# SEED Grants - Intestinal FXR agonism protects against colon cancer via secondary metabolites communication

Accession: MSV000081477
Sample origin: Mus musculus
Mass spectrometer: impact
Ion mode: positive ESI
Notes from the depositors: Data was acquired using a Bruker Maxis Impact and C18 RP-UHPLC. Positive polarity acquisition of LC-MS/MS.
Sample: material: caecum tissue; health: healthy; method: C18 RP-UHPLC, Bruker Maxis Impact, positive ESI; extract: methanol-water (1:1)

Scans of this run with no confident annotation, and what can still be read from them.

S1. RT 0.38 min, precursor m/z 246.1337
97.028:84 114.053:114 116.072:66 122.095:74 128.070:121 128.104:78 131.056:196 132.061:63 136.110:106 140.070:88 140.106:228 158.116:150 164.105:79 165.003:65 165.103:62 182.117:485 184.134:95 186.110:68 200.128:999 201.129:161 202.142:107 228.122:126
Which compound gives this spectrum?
Ion formula C11H20NO5+; adduct and structure open. This scan alone may not settle the call. Estimated probability 0.96.
Annotated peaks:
m/z 228.122 C11H18NO4+ (H2O lost)
m/z 200.128 C10H18NO3+ (CH2O2 lost)
m/z 182.117 C10H16NO2+ (CH2O2 + H2O lost)
m/z 158.116 C8H16NO2+ (C3H4O3 lost)
m/z 140.106 C8H14NO+ (C3H6O4 lost)
m/z 140.070 C7H10NO2+ (C4H10O3 lost)
m/z 128.070 C6H10NO2+ (C5H10O3 lost)
m/z 97.028 C5H5O2+ (C6H15NO3 lost)

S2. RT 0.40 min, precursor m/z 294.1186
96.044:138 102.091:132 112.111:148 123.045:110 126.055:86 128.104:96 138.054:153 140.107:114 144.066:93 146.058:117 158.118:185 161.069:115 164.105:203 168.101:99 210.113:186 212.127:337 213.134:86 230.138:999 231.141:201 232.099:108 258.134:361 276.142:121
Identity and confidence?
Ion formula C11H20NO8+; adduct and structure open. This scan alone may not settle the call.

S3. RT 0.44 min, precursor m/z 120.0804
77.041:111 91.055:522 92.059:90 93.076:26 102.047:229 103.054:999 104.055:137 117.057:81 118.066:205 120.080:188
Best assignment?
Ion formula C8H10N+; adduct and structure open. This scan alone may not settle the call. Estimated probability 0.98.
Annotated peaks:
m/z 120.080 precursor
m/z 103.054 C8H7+ (NH3 lost)
m/z 102.047 C8H6+•
m/z 91.055 C7H7+ (CH3N lost)

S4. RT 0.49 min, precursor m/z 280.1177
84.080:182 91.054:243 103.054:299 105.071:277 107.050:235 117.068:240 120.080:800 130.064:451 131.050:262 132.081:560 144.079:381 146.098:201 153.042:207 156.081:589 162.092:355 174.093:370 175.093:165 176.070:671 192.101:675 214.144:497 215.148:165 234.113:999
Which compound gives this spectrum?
C14H18NO5+; most likely C14H17NO5 as [M+H]+. No structure assigned. Class: Carboxylic acids and derivatives. Estimated probability 0.77.
Annotated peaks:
m/z 234.113 C13H16NO3+ (CH2O2 lost)
m/z 192.101 C11H14NO2+ (C3H4O3 lost)
m/z 176.070 C10H10NO2+ (C4H8O3 lost)
m/z 162.092 C10H12NO+ (C4H6O4 lost)
m/z 156.081 C11H10N+ (C3H8O5 lost)
m/z 153.042 C7H7NO3+•
m/z 132.081 C9H10N+ (C5H8O5 lost)
m/z 130.064 C9H8N+ (C5H10O5 lost)
m/z 103.054 C8H7+ (C6H11NO5 lost)
m/z 91.054 C7H7+ (C7H11NO5 lost)
m/z 84.080 C5H10N+ (C9H8O5 lost)

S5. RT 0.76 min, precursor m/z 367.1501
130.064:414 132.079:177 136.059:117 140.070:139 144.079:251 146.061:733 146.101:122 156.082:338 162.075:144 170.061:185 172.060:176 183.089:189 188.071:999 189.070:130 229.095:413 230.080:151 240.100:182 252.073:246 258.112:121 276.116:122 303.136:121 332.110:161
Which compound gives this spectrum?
[M+H]+ of C17H22N2O7; a weak lead is 1-beta-D-Glucopyranosyl-L-tryptophan, NC(Cc1cn(C2OC(CO)C(O)C(O)C2O)c2ccccc12)C(=O)O or something close to it. This scan alone may not settle the call. Estimated probability 0.60.
Structure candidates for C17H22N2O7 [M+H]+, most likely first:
42% 1-beta-D-Glucopyranosyl-L-tryptophan, NC(Cc1cn(C2OC(CO)C(O)C(O)C2O)c2ccccc12)C(=O)O
58% not listed
Annotated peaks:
m/z 258.112 C15H16NO3+ (C2H7NO4 lost)
m/z 252.073 C11H12N2O5+•
m/z 240.100 C12H16O5+•
m/z 229.095 C10H15NO5+•
m/z 189.070 C15H9+ (C2H14N2O7 lost)
m/z 188.071 C11H10NO2+ (C6H13NO5 lost)
m/z 183.089 C9H13NO3+•
m/z 172.060 C7H10NO4+ (C10H13NO3 lost)
m/z 162.075 C6H12NO4+
m/z 140.070 C7H10NO2+

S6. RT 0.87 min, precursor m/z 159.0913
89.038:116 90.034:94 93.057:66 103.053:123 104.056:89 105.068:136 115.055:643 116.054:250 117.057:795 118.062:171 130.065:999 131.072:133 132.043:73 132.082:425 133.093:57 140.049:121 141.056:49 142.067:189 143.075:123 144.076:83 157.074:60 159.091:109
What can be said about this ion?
Ion formula C10H11N2+; adduct and structure open. This scan alone may not settle the call.

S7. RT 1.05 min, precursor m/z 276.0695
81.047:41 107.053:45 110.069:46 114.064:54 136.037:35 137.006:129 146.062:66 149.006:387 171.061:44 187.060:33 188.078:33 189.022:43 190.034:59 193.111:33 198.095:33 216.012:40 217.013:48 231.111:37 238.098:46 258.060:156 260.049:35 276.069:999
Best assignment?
Best ion formula, uncertain: C14H14NO3S+. This scan alone may not settle the call.

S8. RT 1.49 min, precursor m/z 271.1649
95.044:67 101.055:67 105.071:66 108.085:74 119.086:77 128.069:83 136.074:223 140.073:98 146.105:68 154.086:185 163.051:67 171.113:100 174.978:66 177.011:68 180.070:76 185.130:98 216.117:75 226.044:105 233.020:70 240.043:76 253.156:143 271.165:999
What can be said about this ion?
Best ion formula, uncertain: C13H23N2O4+. This scan alone may not settle the call.

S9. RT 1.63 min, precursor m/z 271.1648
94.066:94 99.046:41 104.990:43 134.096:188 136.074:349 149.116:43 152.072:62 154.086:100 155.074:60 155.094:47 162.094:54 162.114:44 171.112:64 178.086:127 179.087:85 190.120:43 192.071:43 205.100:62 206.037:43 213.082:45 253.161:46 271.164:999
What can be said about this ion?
C13H23N2O4+; most likely C13H22N2O4 as [M+H]+. No structure assigned. This scan alone may not settle the call. Estimated probability 0.72.
Annotated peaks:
m/z 271.164 precursor
m/z 178.086 C10H12NO2+ (C3H11NO2 lost)
m/z 171.112 C8H15N2O2+ (C5H8O2 lost)
m/z 154.086 C8H12NO2+ (C5H11NO2 lost)
m/z 149.116 C7H17O3+ (C6H6N2O lost)
m/z 136.074 C8H10NO+ (C5H13NO3 lost)
m/z 134.096 C9H12N+ (C4H11NO4 lost)

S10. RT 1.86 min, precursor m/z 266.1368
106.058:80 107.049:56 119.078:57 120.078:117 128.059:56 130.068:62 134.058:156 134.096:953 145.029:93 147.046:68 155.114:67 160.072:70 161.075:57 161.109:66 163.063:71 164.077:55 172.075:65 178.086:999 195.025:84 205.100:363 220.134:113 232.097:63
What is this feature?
Low-mass fragments fit 134.096 C9H12N+, 107.049 C7H7O+.

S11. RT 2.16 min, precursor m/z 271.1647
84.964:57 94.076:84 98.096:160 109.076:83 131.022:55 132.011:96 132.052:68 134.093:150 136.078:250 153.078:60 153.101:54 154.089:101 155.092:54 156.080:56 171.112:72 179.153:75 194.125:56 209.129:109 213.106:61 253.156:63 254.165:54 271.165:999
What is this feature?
Best ion formula, uncertain: C13H23N2O4+. This ion alone may not settle the call. Estimated probability 0.53.
Annotated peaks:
m/z 271.165 precursor
m/z 209.129 C11H17N2O2+ (C2H6O2 lost)
m/z 179.153 C11H19N2+ (C2H4O4 lost)
m/z 171.112 C8H15N2O2+ (C5H8O2 lost)
m/z 156.080 C11H10N+ (C2H13NO4 lost)
m/z 153.101 C8H13N2O+ (C5H10O3 lost)
m/z 153.078 C8H11NO2+•
m/z 109.076 C6H9N2+ (C7H14O4 lost)
m/z 98.096 C6H12N+ (C7H11NO4 lost)

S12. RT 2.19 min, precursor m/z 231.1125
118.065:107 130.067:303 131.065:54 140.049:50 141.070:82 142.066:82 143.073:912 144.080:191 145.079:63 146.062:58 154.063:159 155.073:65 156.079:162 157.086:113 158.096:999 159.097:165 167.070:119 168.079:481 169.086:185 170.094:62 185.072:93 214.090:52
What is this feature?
[M+H]+ of C13H14N2O2, probably Tetrahydroharman-3-carboxylic acid, CC1NC(C(=O)O)Cc2c1[nH]c1ccccc21. Class: Harmala alkaloids. This scan alone may not settle the call. Estimated probability 0.75.
Structure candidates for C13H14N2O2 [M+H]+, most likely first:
75% Tetrahydroharman-3-carboxylic acid, CC1NC(C(=O)O)Cc2c1[nH]c1ccccc21
25% not listed
Annotated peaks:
m/z 158.096 C11H12N+ (C2H3NO2 lost)
m/z 144.080 C10H10N+ (C3H5NO2 lost)
m/z 143.073 C10H9N+•
m/z 141.070 C11H9+ (C2H6N2O2 lost)
m/z 140.049 C10H6N+ (C3H9NO2 lost)
m/z 118.065 C8H8N+ (C5H7NO2 lost)

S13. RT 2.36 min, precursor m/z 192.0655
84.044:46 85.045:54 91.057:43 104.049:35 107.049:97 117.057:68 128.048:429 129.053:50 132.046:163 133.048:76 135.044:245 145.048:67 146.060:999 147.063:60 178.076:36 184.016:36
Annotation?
Tentatively (2-oxo-2,3-dihydro-1H-indol-3-yl)acetic acid, O=C(O)CC1C(O)=Nc2ccccc21 (C10H9NO3, [M+H]+). Class: Indoles and derivatives. This scan alone may not settle the call. Estimated probability 0.59.
Structure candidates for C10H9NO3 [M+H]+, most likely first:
59% (2-oxo-2,3-dihydro-1H-indol-3-yl)acetic acid, O=C(O)CC1C(O)=Nc2ccccc21
8% 3-(2-hydroxyacetyl)-1,3-dihydroindol-2-one, O=C(CO)C1C(=O)Nc2ccccc21
33% not listed
Annotated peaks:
m/z 146.060 C9H8NO+ (CH2O2 lost)
m/z 135.044 C8H7O2+ (C2H3NO lost)
m/z 107.049 C7H7O+ (C3H3NO2 lost)
m/z 84.044 C4H6NO+ (C6H4O2 lost)

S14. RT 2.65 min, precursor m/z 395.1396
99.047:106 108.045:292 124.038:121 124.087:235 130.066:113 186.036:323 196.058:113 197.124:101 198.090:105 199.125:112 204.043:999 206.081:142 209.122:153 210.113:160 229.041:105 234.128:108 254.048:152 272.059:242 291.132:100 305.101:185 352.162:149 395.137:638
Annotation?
C17H23N4O5S+; most likely C17H22N4O5S as [M+H]+. No structure assigned. Class: Benzene and substituted derivatives. This scan alone may not settle the call. Estimated probability 0.85.
Structure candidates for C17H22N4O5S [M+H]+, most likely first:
14% Cc1cc(C)nc(NS(=O)(=O)c2ccc(NC3CC(O)C(CO)O3)cc2)n1 (in silico)
86% not listed
Annotated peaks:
m/z 395.137 precursor
m/z 305.101 C14H15N3O5+•
m/z 272.059 C11H14NO5S+ (C6H9N3 lost)
m/z 254.048 C11H12NO4S+ (C6H11N3O lost)
m/z 229.041 C9H11NO4S+•
m/z 210.113 C11H16NO3+ (C6H7N3O2S lost)
m/z 209.122 C12H19NS+•
m/z 206.081 C11H12NO3+ (C6H11N3O2S lost)
m/z 204.043 C6H10N3O3S+ (C11H13NO2 lost)
m/z 199.125 C10H19N2S+ (C7H4N2O5 lost)
m/z 197.124 C5H17N4O4+ (C12H6OS lost)
m/z 196.058 C7H8N4O3+•
m/z 186.036 C11H8NS+
m/z 124.087 C6H10N3+
m/z 124.038 C6H6NO2+
m/z 108.045 C6H6NO+

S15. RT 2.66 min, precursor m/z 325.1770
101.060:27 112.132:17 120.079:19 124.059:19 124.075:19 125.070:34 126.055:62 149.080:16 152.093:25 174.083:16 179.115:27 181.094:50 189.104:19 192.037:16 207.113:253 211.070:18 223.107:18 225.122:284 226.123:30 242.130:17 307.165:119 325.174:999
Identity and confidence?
Best ion formula, uncertain: C16H25N2O5+. This scan alone may not settle the call. Estimated probability 0.69.
Annotated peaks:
m/z 325.174 precursor
m/z 307.165 C16H23N2O4+ (H2O lost)
m/z 223.107 C11H15N2O3+ (C5H10O2 lost)
m/z 207.113 C11H15N2O2+ (C5H10O3 lost)
m/z 149.080 C6H13O4+ (C10H12N2O lost)
m/z 126.055 C6H8NO2+ (C10H17NO3 lost)
m/z 125.070 C6H9N2O+
m/z 124.075 C7H10NO+
m/z 124.059 C3H10NO4+
m/z 101.060 C5H9O2+

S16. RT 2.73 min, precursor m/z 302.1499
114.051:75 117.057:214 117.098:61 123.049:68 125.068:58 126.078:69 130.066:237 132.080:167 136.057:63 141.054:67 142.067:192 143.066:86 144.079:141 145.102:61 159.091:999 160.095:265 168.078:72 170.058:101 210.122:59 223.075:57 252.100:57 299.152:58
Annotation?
[M+H]+ of C16H19N3O3; a weak lead is trp-pro, NC(Cc1c[nH]c2ccccc12)C(=O)N1CCCC1C(=O)O or something close to it. Estimated probability 0.56.
Structure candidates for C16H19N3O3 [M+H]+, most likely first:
45% trp-pro, NC(Cc1c[nH]c2ccccc12)C(=O)N1CCCC1C(=O)O
55% not listed
Annotated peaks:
m/z 223.075 C15H11O2+ (CH9N3O lost)
m/z 210.122 C10H16N3O2+ (C6H4O lost)
m/z 159.091 C10H11N2+ (C6H9NO3 lost)
m/z 145.102 C11H13+ (C5H7N3O3 lost)
m/z 141.054 C7H9O3+ (C9H11N3 lost)
m/z 132.080 C9H10N+ (C7H10N2O3 lost)
m/z 117.057 C8H7N+•

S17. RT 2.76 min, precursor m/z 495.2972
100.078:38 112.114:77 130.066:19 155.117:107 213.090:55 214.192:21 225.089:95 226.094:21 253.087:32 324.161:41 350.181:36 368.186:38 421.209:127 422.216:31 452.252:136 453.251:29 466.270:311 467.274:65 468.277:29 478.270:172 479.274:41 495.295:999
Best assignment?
C28H39N4O4+; most likely C28H38N4O4 as [M+H]+. No structure assigned. Class: Macrolactams. Estimated probability 0.76.
Structure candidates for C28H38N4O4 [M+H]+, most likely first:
17% O=C1CC2NCCCNCCCCN(CCCN1)C(=O)CCc1ccc(O)c(c1)Oc1ccc2cc1 (in silico)
83% not listed
Annotated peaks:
m/z 495.295 precursor
m/z 478.270 C28H36N3O4+ (NH3 lost)
m/z 466.270 C27H36N3O4+ (CH3N lost)
m/z 452.252 C26H34N3O4+ (C2H5N lost)
m/z 368.186 C22H26NO4+ (C6H13N3 lost)
m/z 253.087 C19H11N+•
m/z 225.089 C13H11N3O+•
m/z 213.090 C14H13O2+
m/z 155.117 C8H15N2O+

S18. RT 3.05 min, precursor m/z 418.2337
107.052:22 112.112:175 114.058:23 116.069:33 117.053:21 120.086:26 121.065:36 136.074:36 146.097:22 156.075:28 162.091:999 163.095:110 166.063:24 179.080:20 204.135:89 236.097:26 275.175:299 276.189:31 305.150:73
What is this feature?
C22H32N3O5+; most likely C22H31N3O5 as [M+H]+. No structure assigned. Estimated probability 0.78.
Annotated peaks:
m/z 305.150 C16H21N2O4+ (C6H11NO lost)
m/z 275.175 C16H23N2O2+ (C6H9NO3 lost)
m/z 204.135 C8H18N3O3+
m/z 162.091 C10H12NO+
m/z 112.112 C7H14N+

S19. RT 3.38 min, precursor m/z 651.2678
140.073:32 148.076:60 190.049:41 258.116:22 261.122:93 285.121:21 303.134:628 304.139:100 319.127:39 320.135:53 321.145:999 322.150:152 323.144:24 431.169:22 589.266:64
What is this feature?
Best ion formula, uncertain: C33H39N4O10+. Estimated probability 0.64.
Annotated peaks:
m/z 589.266 C32H37N4O7+ (CH2O3 lost)
m/z 321.145 C16H21N2O5+
m/z 303.134 C16H19N2O4+
m/z 190.049 C10H8NO3+
m/z 148.076 C9H10NO+

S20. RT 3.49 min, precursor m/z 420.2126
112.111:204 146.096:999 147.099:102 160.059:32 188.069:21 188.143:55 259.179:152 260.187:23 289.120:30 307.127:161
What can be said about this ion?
Best ion formula, uncertain: C21H30N3O6+. Estimated probability 0.52.
Annotated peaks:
m/z 307.127 C15H19N2O5+ (C6H11NO lost)
m/z 259.179 C16H23N2O+ (C5H7NO5 lost)
m/z 188.143 C13H18N+
m/z 146.096 C10H12N+
m/z 112.111 C7H14N+

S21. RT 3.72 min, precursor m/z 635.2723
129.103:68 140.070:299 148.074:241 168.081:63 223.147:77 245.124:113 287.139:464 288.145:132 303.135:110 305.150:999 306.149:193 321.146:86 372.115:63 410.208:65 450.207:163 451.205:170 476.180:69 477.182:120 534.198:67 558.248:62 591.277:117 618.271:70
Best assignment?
C33H39N4O9+; most likely C33H38N4O9 as [M+H]+. No structure assigned. Estimated probability 0.89.
Annotated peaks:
m/z 477.182 C30H25N2O4+ (C3H14N2O5 lost)
m/z 476.180 C26H26N3O6+ (C7H13NO3 lost)
m/z 451.205 C22H31N2O8+ (C11H8N2O lost)
m/z 450.207 C30H28NO3+ (C3H11N3O6 lost)
m/z 410.208 C23H28N3O4+
m/z 306.149 C20H20NO2+
m/z 305.150 C16H21N2O4+
m/z 303.135 C19H17N3O+•
m/z 287.139 C16H19N2O3+
m/z 245.124 C9H17N4O4+
m/z 223.147 C17H19+
m/z 168.081 C12H10N+
m/z 148.074 C7H8N4+•
m/z 140.070 C7H10NO2+
m/z 129.103 C6H13N2O+

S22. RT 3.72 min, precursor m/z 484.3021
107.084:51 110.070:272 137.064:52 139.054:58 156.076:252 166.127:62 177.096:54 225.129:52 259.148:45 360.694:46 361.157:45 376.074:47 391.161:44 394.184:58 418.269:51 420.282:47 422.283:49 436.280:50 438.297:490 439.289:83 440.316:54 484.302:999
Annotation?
Losses from the precursor: CH2O2 to 438.297. Low-mass fragments fit 156.076 C6H10N3O2+, 110.070 C5H8N3+.
